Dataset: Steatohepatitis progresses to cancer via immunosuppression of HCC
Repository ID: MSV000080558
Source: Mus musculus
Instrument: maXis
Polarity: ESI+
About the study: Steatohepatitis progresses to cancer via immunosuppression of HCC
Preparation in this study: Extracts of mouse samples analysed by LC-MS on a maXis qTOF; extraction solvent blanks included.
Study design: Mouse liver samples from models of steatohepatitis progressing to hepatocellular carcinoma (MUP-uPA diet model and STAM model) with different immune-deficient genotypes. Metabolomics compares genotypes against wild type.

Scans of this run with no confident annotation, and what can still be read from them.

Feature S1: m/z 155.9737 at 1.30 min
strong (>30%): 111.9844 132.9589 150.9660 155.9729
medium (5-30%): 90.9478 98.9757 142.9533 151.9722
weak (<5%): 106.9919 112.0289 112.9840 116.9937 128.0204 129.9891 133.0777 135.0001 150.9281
Reads as inorganic or metal-containing ion. Confidence 0.80.

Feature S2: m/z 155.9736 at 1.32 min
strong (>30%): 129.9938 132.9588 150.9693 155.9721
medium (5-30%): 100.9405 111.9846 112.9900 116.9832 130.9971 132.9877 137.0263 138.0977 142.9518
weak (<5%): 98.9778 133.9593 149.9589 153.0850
Reads as inorganic or metal-containing ion. Confidence 0.80.

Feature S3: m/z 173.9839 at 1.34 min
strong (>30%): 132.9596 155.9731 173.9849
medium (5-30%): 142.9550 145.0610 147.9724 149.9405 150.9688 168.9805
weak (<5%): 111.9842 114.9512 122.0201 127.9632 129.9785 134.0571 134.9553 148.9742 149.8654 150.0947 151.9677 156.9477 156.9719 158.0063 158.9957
Reads as inorganic or metal-containing ion. Confidence 0.80.

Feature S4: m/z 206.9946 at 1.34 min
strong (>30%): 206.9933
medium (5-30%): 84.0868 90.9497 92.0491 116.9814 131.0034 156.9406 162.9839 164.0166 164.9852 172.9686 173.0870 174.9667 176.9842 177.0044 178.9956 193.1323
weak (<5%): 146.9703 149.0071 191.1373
Precursor loses CH2O to 176.9842, C2H2O to 164.9852. No confident formula. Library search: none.

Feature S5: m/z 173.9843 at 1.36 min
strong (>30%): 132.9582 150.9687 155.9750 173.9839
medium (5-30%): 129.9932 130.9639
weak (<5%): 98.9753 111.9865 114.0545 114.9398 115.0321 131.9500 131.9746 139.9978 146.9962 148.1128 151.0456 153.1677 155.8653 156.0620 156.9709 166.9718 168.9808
Reads as inorganic or metal-containing ion. Confidence 0.80.

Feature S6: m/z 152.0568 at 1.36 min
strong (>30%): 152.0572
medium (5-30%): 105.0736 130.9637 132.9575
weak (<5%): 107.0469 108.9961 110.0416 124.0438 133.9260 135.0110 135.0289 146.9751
The ion is C5H6N5O+. This scan alone may not settle the call.

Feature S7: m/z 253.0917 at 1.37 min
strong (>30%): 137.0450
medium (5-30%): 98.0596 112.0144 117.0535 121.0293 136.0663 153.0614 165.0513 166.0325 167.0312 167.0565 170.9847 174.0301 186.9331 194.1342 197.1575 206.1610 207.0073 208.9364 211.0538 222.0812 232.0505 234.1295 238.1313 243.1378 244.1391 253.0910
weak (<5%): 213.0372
[M+H]+ of C10H12N4O4; a weak lead is Deoxyinosine, O=c1[nH]cnc2c1ncn2C1CC(O)C(CO)O1 or something close to it. This scan alone may not settle the call. Confidence 0.52.
Peak assignments: 253.0910 C10H13N4O4+ precursor; 167.0565 C6H7N4O2+ loss of C4H6O2; 137.0450 C5H5N4O+; 121.0293 C7H5O2+; 112.0144 C3H2N3O2+; 98.0596 C5H8NO+
Structure candidates for C10H12N4O4 [M+H]+, most likely first: Deoxyinosine, O=c1[nH]cnc2c1ncn2C1CC(O)C(CO)O1: 32%; O=c1[nH]cnc2c1ncn2C1OC(CO)CC1O: 5%; something else: 63%

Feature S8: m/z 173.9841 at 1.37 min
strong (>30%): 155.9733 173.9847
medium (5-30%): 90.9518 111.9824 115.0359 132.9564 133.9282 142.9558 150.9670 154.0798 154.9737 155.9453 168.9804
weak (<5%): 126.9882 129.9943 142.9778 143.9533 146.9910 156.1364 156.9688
Reads as inorganic or metal-containing ion. Confidence 0.80.

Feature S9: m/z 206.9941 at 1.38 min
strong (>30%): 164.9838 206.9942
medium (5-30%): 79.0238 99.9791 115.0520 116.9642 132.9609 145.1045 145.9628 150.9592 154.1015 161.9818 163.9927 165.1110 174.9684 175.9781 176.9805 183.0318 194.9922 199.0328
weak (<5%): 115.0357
Precursor loses CH4O to 174.9684, C2H2O to 164.9838. No confident formula. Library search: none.

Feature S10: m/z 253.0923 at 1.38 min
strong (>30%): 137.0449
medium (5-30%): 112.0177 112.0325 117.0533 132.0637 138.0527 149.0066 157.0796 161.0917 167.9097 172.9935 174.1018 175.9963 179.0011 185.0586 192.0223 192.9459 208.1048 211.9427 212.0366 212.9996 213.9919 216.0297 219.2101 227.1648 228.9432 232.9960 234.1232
[M+H]+ of C10H12N4O4; best candidate, uncertain: Deoxyinosine, O=c1[nH]cnc2c1ncn2C1CC(O)C(CO)O1.

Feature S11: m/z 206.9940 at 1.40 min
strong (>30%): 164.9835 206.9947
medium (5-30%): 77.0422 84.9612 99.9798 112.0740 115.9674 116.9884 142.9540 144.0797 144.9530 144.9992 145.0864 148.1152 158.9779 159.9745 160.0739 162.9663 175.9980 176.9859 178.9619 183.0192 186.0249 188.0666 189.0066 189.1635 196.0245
Precursor loses C2H4 to 178.9619, C2H2O to 164.9835. No confident formula. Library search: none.

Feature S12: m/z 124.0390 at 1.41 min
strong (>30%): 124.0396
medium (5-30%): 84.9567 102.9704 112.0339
Tentative composition C6H6NO2+.

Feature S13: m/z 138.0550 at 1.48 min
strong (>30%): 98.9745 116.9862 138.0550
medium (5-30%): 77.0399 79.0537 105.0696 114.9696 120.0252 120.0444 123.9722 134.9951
Tentative composition C7H8NO2+.

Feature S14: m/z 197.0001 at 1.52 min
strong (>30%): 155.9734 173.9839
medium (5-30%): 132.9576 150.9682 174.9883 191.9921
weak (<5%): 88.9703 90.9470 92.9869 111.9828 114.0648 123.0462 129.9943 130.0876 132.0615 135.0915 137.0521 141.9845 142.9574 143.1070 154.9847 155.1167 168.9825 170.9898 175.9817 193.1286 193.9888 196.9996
Reads as inorganic or metal-containing ion. Confidence 0.80.

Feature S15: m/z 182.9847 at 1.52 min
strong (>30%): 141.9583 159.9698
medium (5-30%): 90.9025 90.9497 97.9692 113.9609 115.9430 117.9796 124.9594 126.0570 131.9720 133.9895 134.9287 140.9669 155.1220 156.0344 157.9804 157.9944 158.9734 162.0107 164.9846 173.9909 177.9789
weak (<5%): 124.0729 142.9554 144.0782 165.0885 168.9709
Reads as inorganic or metal-containing ion. Confidence 0.80.
